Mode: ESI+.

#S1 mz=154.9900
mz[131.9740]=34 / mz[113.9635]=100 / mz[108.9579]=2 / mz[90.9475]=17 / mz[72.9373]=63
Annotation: Reads as inorganic or metal-containing ion. RT 52 s.

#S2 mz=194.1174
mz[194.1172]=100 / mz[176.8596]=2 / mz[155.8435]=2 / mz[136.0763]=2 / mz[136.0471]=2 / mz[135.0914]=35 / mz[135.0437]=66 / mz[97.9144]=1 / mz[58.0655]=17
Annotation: C11H16NO2+; most likely C11H16NO2 as [M]+. No structure assigned. RT 39 s.
Chance of each structure for C11H16NO2 [M]+: (4-carboxyphenyl)methyl-trimethylazanium, C[N+](C)(C)Cc1ccc(C(=O)O)cc1 0.42; (3-carboxyphenyl)methyl-trimethylazanium, C[N+](C)(C)Cc1cccc(C(=O)O)c1 0.04; not listed 0.54
Peak assignments: 194.1172 C11H16NO2+ (precursor); 135.0437 C8H7O2+ loss of C3H9N; 58.0655 C3H8N+

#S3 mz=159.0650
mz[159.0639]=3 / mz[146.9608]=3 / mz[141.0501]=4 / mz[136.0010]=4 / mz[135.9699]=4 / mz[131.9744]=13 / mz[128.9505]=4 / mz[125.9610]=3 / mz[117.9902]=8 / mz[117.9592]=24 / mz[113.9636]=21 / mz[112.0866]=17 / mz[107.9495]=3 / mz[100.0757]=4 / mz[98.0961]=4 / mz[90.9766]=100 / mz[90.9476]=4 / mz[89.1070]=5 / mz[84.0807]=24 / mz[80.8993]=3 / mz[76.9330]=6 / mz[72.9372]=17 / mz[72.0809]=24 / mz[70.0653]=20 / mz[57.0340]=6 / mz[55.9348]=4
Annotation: Reads as inorganic or metal-containing ion. This scan alone may not settle the call. RT 13 s.

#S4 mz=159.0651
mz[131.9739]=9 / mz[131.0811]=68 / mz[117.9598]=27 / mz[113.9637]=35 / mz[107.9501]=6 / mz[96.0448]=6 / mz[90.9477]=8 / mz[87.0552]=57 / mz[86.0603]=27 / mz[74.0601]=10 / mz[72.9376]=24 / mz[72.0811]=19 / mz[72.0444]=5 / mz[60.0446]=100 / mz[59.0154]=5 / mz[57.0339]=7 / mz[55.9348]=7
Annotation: Ion formula probably C7H11O4+. This spectrum alone may not be enough to confirm it. Some main peaks are unassigned, so the spectrum may be mixed. RT 47 s.

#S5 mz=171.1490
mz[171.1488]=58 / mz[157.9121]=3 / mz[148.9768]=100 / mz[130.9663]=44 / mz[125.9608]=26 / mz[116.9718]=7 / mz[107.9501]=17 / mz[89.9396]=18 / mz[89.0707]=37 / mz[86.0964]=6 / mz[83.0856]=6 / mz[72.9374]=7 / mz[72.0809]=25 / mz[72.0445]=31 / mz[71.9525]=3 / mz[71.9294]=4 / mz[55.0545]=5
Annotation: Ion formula probably C9H19N2O+. Some main peaks are unassigned, so the spectrum may be mixed. RT 51 s.

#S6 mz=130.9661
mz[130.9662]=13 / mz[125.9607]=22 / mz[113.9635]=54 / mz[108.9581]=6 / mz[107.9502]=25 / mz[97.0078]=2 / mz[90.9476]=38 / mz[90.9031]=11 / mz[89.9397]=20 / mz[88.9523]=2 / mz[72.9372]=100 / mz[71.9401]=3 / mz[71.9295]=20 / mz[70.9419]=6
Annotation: Reads as inorganic or metal-containing ion. RT 3 s.

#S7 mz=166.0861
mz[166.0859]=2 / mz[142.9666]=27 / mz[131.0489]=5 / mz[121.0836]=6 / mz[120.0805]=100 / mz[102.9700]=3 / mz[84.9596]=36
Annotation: Likely Phenylalanine, NC(Cc1ccccc1)C(=O)O (C9H11NO2, [M+H]+). This scan alone may not settle the call. RT 50 s.
Chance of each structure for C9H11NO2 [M+H]+: Phenylalanine, NC(Cc1ccccc1)C(=O)O 0.80; not listed 0.20
Peak assignments: 166.0859 C9H12NO2+ (precursor); 131.0489 C9H7O+ loss of H2O + NH3; 120.0805 C8H10N+ phenylalanine immonium

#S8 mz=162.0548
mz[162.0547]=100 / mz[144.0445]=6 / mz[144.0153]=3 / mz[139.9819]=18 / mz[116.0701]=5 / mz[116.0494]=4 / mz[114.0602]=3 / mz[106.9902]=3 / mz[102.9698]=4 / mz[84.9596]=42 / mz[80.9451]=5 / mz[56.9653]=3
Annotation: Ion formula probably C9H8NO2+. RT 41 s.

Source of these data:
Source: Rattus norvegicus
Acquired on: Q Exactive
Run details: material: cecum; setting: site NY; extract: 50% MeOH; method: C18 reverse phase, positive mode, Q Exactive
Dataset: CMI - SEED - Cecum Metabolomics
Accession: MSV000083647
